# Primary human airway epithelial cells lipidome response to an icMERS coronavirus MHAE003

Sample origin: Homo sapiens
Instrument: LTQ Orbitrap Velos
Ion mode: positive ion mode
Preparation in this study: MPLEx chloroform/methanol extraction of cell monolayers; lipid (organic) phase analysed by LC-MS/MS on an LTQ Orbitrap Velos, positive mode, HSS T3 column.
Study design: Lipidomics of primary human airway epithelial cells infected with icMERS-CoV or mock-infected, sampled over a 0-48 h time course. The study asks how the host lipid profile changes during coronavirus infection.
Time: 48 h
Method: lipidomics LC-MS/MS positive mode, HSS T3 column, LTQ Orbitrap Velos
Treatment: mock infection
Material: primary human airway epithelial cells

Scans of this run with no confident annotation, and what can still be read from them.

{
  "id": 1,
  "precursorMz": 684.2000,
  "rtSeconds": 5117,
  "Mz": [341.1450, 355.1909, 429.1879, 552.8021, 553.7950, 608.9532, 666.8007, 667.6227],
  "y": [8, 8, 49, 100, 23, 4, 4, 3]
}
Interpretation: Likely siloxane background ion. A better scan would help confirm this. Confidence 0.93.

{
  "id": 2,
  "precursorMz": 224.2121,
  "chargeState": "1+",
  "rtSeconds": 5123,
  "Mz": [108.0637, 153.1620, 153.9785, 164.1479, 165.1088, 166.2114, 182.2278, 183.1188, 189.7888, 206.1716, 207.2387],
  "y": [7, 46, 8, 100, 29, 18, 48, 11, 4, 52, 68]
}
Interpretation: Ion formula C13H26N3+; adduct and structure open. A better scan would help confirm this. Some main peaks are unassigned, so the spectrum may be mixed.

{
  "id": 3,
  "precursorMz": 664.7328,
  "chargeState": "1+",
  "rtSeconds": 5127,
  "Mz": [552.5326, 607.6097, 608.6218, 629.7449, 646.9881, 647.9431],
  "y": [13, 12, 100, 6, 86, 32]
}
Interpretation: Likely inorganic or metal-containing ion. A better scan would help confirm this. Confidence 0.77.

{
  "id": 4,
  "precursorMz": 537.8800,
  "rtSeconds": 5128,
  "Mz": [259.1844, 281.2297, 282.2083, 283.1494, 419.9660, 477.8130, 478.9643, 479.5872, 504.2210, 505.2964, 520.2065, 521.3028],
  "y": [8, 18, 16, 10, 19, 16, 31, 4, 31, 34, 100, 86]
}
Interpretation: Likely inorganic or metal-containing ion. A better scan would help confirm this. Confidence 0.78.

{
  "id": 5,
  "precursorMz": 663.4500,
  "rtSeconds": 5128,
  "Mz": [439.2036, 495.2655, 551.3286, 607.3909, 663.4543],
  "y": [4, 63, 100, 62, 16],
  "ann": ["", "C30H40O4P+", "C34H48O4P+", "C38H56O4P+ (C4H8 lost)", "C42H64O4P+ precursor"]
}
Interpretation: Likely Tris(2,4-di-tert-butylphenyl)phosphate, CC(C)(C)c1ccc(OP(=O)(Oc2ccc(C(C)(C)C)cc2C(C)(C)C)Oc2ccc(C(C)(C)C)cc2C(C)(C)C)c(C(C)(C)C)c1 (C42H63O4P, [M+H]+). Likely class: Organic phosphoric acids and derivatives. Confidence 0.80.
Structure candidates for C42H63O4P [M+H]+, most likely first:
0.80 Tris(2,4-di-tert-butylphenyl)phosphate, CC(C)(C)c1ccc(OP(=O)(Oc2ccc(C(C)(C)C)cc2C(C)(C)C)Oc2ccc(C(C)(C)C)cc2C(C)(C)C)c(C(C)(C)C)c1
0.04 tris(3,5-ditert-butylphenyl) phosphate, CC(C)(C)c1cc(OP(=O)(Oc2cc(C(C)(C)C)cc(C(C)(C)C)c2)Oc2cc(C(C)(C)C)cc(C(C)(C)C)c2)cc(C(C)(C)C)c1
0.16 other

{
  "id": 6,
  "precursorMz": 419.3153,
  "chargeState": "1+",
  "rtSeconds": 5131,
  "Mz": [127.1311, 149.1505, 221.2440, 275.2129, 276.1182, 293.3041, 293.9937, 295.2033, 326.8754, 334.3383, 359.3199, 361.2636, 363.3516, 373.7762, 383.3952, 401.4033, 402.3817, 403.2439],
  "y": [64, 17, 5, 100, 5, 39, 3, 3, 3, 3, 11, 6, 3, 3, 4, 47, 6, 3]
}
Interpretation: Ion formula probably C26H43O4+. A better scan would help confirm this. Some main peaks are unassigned, so the spectrum may be mixed.

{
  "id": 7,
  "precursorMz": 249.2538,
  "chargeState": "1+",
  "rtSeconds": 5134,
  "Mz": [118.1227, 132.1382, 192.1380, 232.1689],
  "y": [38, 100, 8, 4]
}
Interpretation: By mass alone: 132.1382 C7H18NO+, 118.1227 C6H16NO+.

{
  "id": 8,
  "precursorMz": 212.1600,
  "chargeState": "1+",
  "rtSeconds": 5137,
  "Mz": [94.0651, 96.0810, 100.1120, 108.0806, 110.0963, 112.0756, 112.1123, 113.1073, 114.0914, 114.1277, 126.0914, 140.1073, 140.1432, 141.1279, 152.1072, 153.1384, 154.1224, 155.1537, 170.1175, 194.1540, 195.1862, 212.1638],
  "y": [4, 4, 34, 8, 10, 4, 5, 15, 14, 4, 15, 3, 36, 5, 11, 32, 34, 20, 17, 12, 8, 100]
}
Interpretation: Unassigned.

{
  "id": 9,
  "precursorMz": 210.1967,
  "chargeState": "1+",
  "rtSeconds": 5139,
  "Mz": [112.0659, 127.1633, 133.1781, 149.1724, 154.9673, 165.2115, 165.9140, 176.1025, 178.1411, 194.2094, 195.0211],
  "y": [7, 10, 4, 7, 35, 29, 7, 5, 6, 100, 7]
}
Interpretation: Ion formula C12H24N3+; adduct and structure open. A better scan would help confirm this. Some main peaks are unassigned, so the spectrum may be mixed.

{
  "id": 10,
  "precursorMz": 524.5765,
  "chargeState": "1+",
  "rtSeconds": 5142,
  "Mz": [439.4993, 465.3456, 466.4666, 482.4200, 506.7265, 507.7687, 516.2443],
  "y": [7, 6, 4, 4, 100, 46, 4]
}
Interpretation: Ion formula probably C35H74NO+.

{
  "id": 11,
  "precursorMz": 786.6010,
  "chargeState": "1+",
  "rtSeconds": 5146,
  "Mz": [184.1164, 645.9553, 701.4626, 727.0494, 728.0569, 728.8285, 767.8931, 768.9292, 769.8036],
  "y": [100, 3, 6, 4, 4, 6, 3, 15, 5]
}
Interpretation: Ion formula probably C44H85NO8P+. Some main peaks are unassigned, so the spectrum may be mixed.

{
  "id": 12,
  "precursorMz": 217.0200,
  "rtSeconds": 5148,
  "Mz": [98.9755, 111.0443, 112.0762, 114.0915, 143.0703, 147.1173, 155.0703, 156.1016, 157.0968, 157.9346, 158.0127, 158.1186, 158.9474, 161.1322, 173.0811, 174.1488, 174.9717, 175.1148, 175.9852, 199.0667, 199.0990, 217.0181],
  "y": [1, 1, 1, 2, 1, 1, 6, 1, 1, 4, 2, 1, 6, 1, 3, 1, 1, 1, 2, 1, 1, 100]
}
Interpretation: Unassigned.

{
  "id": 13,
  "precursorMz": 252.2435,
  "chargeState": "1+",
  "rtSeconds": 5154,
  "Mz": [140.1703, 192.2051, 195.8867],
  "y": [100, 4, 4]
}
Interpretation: Ion formula C15H30N3+; adduct and structure open. A better scan would help confirm this. Some main peaks are unassigned, so the spectrum may be mixed.

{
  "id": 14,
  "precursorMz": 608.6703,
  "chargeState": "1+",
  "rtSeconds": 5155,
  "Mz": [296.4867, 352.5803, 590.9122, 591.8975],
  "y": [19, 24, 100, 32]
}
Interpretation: Ion formula probably C41H86NO+. A better scan would help confirm this.

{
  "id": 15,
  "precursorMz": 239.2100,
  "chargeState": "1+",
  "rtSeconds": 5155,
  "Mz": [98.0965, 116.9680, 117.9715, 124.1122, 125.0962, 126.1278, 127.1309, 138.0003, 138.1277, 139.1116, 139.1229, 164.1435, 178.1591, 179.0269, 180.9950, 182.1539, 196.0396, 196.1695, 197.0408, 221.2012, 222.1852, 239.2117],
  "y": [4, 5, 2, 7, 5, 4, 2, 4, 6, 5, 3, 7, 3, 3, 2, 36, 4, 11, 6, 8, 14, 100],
  "ann": ["C6H12N+", "", "", "C8H14N+", "C8H13O+", "C8H16N+", "", "", "C9H16N+", "C9H15O+", "C8H15N2+", "C11H18N+ (C3H9NO lost)", "C12H20N+ (C2H7NO lost)", "", "", "C11H20NO+ (C3H7N lost)", "", "C12H22NO+ (C2H5N lost)", "", "C14H25N2+ (H2O lost)", "C14H24NO+ (NH3 lost)", "C14H27N2O+ precursor"]
}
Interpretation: C14H27N2O+; most likely C14H26N2O as [M+H]+. No structure assigned. Confidence 0.70.

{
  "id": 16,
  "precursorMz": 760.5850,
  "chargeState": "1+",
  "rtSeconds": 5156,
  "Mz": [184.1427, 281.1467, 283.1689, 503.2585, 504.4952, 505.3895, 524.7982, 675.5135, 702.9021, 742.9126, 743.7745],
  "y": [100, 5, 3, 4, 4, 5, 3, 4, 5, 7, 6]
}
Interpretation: Ion formula probably C42H83NO8P+. A better scan would help confirm this. Some main peaks are unassigned, so the spectrum may be mixed.

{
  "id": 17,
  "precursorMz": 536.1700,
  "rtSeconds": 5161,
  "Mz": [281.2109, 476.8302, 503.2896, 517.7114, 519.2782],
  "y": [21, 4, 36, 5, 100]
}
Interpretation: Likely siloxane background ion. A better scan would help confirm this. Confidence 0.93.

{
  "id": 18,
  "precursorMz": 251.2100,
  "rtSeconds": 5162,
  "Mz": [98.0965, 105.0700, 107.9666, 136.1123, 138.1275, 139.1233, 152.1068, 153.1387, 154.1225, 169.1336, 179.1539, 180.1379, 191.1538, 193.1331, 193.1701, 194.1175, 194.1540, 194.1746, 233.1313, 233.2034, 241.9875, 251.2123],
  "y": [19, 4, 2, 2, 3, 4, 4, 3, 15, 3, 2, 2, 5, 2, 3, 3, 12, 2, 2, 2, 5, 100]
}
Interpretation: Tentative formulas, best first: C15H27N2O+ (80% of fragment height). If right, neutral C15H26N2O, [M+H]+. Under C15H27N2O+: main product ions: 194.1540 C12H20NO+, 193.1701 C12H21N2+, 193.1331 C11H17N2O+, 191.1538 C12H19N2+, 180.1379 C11H18NO+, 179.1539 C11H19N2+, 169.1336 C9H17N2O+, 154.1225 C9H16NO+, 153.1387 C9H17N2+, 152.1068 C9H14NO+, 139.1233 C8H15N2+, 138.1275 C9H16N+, 136.1123 C9H14N+, 105.0700 C8H9+, 98.0965 C6H12N+.

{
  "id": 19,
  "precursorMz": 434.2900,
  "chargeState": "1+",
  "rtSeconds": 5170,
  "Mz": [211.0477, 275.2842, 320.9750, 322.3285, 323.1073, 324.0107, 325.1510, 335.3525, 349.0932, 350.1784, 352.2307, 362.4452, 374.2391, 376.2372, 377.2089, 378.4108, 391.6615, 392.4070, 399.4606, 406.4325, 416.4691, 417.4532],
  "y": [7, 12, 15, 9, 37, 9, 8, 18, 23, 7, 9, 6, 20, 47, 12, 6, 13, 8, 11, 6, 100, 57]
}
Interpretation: Ion formula probably C25H40NO5+. Some main peaks are unassigned, so the spectrum may be mixed.

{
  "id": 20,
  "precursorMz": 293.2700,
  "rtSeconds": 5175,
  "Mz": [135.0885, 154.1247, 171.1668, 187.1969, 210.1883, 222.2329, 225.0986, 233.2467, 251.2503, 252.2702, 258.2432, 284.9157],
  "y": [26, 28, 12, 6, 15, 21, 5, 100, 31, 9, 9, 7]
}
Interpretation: Ion formula C17H33N4+; adduct and structure open. A better scan would help confirm this. Some main peaks are unassigned, so the spectrum may be mixed.

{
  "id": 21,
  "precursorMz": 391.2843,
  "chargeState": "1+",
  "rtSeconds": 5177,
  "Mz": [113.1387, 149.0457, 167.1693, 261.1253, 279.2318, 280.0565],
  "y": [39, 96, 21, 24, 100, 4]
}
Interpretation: Ion formula probably C24H39O4+. Some main peaks are unassigned, so the spectrum may be mixed.

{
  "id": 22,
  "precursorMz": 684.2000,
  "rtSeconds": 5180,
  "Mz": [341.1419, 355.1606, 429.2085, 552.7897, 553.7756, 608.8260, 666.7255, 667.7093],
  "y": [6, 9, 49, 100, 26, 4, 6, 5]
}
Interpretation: Likely siloxane background ion. A better scan would help confirm this. Confidence 0.93.
